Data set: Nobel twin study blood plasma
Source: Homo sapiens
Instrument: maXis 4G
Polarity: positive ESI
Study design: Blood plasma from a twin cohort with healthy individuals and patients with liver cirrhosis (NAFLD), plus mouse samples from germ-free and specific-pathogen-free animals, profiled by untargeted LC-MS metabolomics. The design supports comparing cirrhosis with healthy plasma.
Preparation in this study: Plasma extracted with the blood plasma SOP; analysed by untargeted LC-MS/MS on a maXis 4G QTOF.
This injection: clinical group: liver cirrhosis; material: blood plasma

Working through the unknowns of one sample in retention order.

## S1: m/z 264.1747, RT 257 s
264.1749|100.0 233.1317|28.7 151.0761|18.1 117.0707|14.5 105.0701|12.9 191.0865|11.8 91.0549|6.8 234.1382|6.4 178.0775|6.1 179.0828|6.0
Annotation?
Precursor loses CH5N to 233.1317. By mass alone: 117.0707 C9H9+, 105.0701 C8H9+, 91.0549 C7H7+.

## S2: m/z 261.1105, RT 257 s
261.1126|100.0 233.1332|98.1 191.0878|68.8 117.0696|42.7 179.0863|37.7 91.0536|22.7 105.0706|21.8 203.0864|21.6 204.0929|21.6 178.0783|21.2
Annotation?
By mass alone: 117.0696 C9H9+, 105.0706 C8H9+, 91.0536 C7H7+.

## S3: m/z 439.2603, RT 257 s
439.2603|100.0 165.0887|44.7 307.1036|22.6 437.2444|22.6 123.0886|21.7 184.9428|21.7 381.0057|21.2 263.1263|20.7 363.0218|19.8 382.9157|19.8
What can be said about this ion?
No annotation.
